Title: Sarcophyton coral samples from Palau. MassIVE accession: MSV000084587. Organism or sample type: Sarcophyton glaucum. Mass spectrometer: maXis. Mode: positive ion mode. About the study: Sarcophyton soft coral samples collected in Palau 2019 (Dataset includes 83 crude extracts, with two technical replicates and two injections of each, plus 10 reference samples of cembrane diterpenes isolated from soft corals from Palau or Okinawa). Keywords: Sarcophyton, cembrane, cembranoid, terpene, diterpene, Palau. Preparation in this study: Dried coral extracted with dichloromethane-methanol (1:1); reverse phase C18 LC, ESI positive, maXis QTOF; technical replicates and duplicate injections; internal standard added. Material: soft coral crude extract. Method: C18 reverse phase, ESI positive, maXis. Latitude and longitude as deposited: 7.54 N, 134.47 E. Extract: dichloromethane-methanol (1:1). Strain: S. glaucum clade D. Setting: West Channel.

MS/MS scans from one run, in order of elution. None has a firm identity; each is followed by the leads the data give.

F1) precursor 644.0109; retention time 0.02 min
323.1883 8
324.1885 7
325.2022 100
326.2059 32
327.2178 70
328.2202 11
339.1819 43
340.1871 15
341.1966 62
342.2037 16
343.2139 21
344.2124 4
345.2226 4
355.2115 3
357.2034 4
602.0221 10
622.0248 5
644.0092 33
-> Reads as inorganic or metal-containing ion. A better scan would help confirm this.

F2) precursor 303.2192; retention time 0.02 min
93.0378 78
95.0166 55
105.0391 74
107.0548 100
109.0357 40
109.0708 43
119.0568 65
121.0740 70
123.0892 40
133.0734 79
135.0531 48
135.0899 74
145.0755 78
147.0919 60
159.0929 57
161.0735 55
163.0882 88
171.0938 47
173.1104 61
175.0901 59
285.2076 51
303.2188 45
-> Losses from the precursor: H2O to 285.2076. By mass alone: 145.0755 C9H9N2+. Formula: undetermined. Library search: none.

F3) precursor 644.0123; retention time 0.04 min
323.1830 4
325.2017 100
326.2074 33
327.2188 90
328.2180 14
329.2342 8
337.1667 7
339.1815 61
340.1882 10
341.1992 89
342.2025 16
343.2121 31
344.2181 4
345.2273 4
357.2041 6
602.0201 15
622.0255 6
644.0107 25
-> Reads as inorganic or metal-containing ion. A better scan would help confirm this.

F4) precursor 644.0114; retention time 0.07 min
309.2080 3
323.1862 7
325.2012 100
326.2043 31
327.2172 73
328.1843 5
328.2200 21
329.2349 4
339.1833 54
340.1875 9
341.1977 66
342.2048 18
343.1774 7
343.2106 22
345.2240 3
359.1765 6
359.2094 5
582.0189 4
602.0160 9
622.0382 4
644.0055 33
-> Reads as inorganic or metal-containing ion. A better scan would help confirm this.

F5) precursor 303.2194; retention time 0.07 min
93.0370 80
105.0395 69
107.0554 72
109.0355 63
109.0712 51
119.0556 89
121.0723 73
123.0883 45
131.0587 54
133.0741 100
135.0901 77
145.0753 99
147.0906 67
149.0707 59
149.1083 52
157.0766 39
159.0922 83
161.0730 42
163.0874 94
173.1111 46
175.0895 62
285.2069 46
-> Formula: undetermined. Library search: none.

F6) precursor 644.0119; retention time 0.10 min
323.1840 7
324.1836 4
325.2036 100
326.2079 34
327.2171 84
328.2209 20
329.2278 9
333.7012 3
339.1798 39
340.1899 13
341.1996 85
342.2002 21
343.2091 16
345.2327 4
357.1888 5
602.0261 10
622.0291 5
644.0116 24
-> Reads as inorganic or metal-containing ion. A better scan would help confirm this.

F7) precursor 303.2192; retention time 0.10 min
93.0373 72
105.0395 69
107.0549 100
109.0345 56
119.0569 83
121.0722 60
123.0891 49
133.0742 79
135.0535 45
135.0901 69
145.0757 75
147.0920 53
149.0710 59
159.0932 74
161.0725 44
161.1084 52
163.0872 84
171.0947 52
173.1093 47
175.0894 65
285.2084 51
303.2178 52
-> Losses from the precursor: H2O to 285.2084. By mass alone: 145.0757 C9H9N2+. Formula: undetermined. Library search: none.

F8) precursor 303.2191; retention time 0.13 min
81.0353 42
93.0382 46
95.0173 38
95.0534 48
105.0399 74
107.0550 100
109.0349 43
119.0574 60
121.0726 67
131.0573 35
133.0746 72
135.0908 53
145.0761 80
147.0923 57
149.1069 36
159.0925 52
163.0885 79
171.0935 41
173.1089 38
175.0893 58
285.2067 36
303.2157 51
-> By mass alone: 149.1069 C9H13N2+, 145.0761 C9H9N2+. Formula: undetermined. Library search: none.

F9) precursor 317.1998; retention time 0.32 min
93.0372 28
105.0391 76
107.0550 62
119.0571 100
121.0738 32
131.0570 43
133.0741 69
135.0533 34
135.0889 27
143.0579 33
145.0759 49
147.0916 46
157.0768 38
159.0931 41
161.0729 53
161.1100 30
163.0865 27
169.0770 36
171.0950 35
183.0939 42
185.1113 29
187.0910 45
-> By mass alone: 145.0759 C9H9N2+. Formula: undetermined. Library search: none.

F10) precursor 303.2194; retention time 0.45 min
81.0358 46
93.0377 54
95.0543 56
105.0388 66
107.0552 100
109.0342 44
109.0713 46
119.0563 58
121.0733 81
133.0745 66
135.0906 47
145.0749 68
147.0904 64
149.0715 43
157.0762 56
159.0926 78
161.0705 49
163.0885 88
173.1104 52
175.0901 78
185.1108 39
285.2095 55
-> By mass alone: 161.0705 C9H9N2O+. Formula: undetermined. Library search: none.

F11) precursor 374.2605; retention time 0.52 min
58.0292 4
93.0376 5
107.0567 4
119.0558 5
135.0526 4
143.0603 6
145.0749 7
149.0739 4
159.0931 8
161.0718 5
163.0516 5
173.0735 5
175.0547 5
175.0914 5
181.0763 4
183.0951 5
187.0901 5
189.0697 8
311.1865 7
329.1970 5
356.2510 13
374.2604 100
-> By mass alone: 143.0603 C9H7N2+, 58.0292 C2H4NO+. Formula: undetermined. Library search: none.

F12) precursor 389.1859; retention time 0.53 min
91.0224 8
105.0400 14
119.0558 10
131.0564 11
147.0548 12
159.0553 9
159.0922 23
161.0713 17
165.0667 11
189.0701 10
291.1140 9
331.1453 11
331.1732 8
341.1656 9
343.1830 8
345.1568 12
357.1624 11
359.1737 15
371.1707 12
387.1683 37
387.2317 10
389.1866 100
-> Best ion formula, uncertain: C24H25N2O3+. May be an in-source fragment.

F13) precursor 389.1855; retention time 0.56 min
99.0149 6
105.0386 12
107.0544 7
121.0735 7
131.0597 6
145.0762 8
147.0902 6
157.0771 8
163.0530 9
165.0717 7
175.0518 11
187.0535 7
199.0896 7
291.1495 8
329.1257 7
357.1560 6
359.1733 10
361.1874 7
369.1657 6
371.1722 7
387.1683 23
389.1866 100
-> Losses from the precursor: CH2O to 359.1733. By mass alone: 145.0762 C9H9N2+. Formula: undetermined. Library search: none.

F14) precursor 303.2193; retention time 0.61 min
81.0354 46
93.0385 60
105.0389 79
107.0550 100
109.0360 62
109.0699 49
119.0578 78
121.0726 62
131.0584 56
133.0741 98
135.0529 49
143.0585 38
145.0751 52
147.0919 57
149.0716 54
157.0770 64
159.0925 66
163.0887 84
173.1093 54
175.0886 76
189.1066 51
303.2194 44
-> Formula: undetermined. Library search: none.

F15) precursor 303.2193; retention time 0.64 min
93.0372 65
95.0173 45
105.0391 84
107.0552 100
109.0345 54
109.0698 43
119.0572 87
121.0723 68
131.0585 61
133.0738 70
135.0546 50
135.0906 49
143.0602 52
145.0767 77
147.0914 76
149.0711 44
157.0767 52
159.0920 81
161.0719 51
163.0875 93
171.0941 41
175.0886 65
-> By mass alone: 143.0602 C9H7N2+. Formula: undetermined. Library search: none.
